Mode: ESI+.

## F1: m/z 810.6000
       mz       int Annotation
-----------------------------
 184.0302       999
 184.8923        46
 625.5733        60 C39H77O5+ (loss of C7H8NO3P)
 626.5593       142
 627.5978        84
 749.6039        62
 750.5938       719 C45H83O6P+•
 751.5674       466
Interpretation: Probably PC 38:4, C46H84NO8P, as [M+H]+. tR 43.3 min.

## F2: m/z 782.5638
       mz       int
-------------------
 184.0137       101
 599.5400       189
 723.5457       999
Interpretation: Ion formula C42H82NNaO8P+; adduct and structure open. A better scan would help confirm this. Much of the strong signal is not assigned to this ion. tR 43.6 min.

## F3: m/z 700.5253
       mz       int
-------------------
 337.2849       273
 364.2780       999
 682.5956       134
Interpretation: Ion formula C39H75NO7P+; adduct and structure open. A better scan would help confirm this. tR 43.6 min.

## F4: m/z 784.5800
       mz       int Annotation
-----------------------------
 184.0476       999
 184.9613        53
 600.5706       151 C40H74NO2+ (loss of C4H9O6P)
 601.5825       100
 723.6118        76
 724.5781       900 C43H81O6P+•
 725.5851       609 C43H82O6P+ (loss of CHNO2)
Interpretation: Tentative composition C44H83NO8P+. A better scan would help confirm this. tR 43.9 min.

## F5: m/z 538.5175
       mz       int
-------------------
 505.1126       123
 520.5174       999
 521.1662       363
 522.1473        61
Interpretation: Ion formula C34H68NO3+; adduct and structure open. A better scan would help confirm this. Much of the strong signal is not assigned to this ion. tR 44.1 min.

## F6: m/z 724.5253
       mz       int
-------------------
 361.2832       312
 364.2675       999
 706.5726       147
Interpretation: Tentative composition C41H75NO7P+. A better scan would help confirm this. tR 44.2 min.

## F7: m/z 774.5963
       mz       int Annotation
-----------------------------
 184.0316       999
 198.0375        63
 385.2631       132
 390.2723       384
 633.5604        42
 731.5599       112 C41H80O8P+ (loss of C2H5N)
 756.5911        56 C43H83NO7P+ (loss of H2O)
Interpretation: Tentative composition C43H85NO8P+. A better scan would help confirm this. tR 44.2 min.

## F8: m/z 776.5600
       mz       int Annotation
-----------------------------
 184.0235       102
 387.3000       420 C22H44O3P+
 390.2783       999
 416.2947        59 C29H38NO+
 635.5704        79
 758.6068       149
Interpretation: Tentative composition C45H79NO7P+. A better scan would help confirm this. tR 44.3 min.

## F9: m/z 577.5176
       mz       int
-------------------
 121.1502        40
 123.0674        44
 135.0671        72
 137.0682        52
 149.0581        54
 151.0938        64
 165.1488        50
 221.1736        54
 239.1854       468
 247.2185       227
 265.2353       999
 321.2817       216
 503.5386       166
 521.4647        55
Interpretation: Ion formula C37H69O4+; adduct and structure open. A better scan would help confirm this. Much of the strong signal is not assigned to this ion. tR 44.5 min.

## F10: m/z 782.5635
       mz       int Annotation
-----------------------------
 184.0308       461
 599.5468       186
 723.5255       999 C40H77NaO7P+ (loss of C2H5NO)
 724.1925        47
Interpretation: Tentatively the lipid PC 34:1 (C42H82NO8P, [M+Na]+). A better scan would help confirm this. tR 44.7 min.

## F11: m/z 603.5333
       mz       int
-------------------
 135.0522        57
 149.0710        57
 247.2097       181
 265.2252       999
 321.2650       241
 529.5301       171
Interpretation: Ion formula C39H71O4+; adduct and structure open. A better scan would help confirm this. Much of the strong signal is not assigned to this ion. tR 44.8 min.

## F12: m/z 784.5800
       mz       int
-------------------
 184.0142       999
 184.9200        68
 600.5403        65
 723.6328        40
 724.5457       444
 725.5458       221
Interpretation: Tentative composition C44H83NO8P+. A better scan would help confirm this. tR 45.0 min.

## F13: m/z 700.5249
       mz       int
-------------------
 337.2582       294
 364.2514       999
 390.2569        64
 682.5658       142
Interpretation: Ion formula C39H75NO7P+; adduct and structure open. Likely class: Glycerophospholipids. A better scan would help confirm this. tR 45.0 min.

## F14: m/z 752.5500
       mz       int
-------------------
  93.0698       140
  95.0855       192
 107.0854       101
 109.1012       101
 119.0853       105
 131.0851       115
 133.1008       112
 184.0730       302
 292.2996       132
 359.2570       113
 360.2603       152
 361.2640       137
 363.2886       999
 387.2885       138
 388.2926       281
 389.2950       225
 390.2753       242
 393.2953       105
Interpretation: Tentative composition C43H77NO7P+. The selected precursor is its M+2 isotope peak. tR 45.1 min.

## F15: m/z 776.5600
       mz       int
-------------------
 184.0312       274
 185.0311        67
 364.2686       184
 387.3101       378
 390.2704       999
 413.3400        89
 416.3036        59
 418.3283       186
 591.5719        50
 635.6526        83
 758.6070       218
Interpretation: Tentative composition C45H79NO7P+. tR 45.3 min.

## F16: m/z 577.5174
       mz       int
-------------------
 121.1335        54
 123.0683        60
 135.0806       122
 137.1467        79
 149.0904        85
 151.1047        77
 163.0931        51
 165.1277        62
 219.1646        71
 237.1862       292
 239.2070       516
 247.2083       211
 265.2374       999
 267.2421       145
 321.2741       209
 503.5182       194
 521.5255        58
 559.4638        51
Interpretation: Ion formula C37H69O4+; adduct and structure open. A better scan would help confirm this. tR 45.6 min.

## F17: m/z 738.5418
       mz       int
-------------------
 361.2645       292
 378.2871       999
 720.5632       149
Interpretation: Tentative composition C42H77NO7P+. A better scan would help confirm this. tR 45.8 min.

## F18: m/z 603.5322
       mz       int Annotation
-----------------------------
 135.0610        61
 149.0778        52
 247.1917       189
 265.2152       999 C17H29O2+
 321.2339       178
 529.5371       176
 547.5907        45
Interpretation: Tentative composition C39H71O4+. tR 45.8 min.

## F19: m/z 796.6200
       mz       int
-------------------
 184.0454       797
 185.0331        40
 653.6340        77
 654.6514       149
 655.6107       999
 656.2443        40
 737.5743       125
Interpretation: Tentative composition C46H87NO7P+. A better scan would help confirm this. tR 46.1 min.

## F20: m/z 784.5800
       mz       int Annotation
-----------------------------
 183.9940       999
 185.0074        58
 600.5289        45
 724.5246       272 C41H75NO7P+ (loss of C3H8O)
 725.5366       109 C41H76NO7P+•
Interpretation: Likely formula C44H82NO8P ([M+H]+, ion C44H83NO8P+). A better scan would help confirm this. tR 46.1 min.

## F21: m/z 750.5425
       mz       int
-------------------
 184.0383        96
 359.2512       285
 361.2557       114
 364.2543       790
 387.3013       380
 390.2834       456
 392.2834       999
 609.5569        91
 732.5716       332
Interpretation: Tentative composition C43H77NO7P+. tR 46.2 min.

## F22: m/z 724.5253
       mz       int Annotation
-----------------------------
 361.2866       311 C20H42O3P+
 364.2750       999
 706.5790       155
Interpretation: Tentative composition C41H75NO7P+. A better scan would help confirm this. tR 46.3 min.

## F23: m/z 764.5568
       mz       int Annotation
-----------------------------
 184.0099       106
 378.2648       999 C22H36NO4+
 387.2747       476
 404.2755        97
 623.5474       102
 746.5943       162
Interpretation: Tentative composition C44H79NO7P+. Likely class: Glycerophospholipids. A better scan would help confirm this. tR 46.4 min.

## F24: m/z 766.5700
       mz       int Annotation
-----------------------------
 184.0125       291
 378.2487        72
 379.2714        89
 380.2651        49
 388.2926        41
 625.5490       696
 707.5457       999
 723.5195       110 C41H74NO7P+•
Interpretation: Tentative composition C44H81NO7P+. A better scan would help confirm this. tR 46.7 min.

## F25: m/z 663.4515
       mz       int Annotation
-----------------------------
 383.1400       112 C22H24O4P+
 439.2029       486 C26H32O4P+
 495.2649       999 C30H40O4P+ (loss of C12H24)
 551.3279       171 C34H48O4P+ (loss of C8H16)
Interpretation: Likely Tris(2,4-di-tert-butylphenyl)phosphate, CC(C)(C)c1ccc(OP(=O)(Oc2ccc(C(C)(C)C)cc2C(C)(C)C)Oc2ccc(C(C)(C)C)cc2C(C)(C)C)c(C(C)(C)C)c1 or a close isomer (C42H63O4P, [M+H]+). tR 46.8 min.
Possible structures for C42H63O4P [M+H]+ (probability): Tris(2,4-di-tert-butylphenyl)phosphate, CC(C)(C)c1ccc(OP(=O)(Oc2ccc(C(C)(C)C)cc2C(C)(C)C)Oc2ccc(C(C)(C)C)cc2C(C)(C)C)c(C(C)(C)C)c1 (43%) | tris(3,5-ditert-butylphenyl) phosphate, CC(C)(C)c1cc(OP(=O)(Oc2cc(C(C)(C)C)cc(C(C)(C)C)c2)Oc2cc(C(C)(C)C)cc(C(C)(C)C)c2)cc(C(C)(C)C)c1 (3%) | not listed (54%)

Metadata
Organism or sample type: Homo sapiens
Instrument: LTQ Orbitrap Velos
Preparation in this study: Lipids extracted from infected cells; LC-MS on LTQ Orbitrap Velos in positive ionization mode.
This injection: method: lipidomics, positive ionization, LTQ Orbitrap Velos; material: cells; treatment: icSARS-CoV delta ORF6 mutant infection; time: 0 h post-infection; dose: MOI 5; strain: 2B4
Project: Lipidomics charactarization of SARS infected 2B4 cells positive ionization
Keywords: proteomics
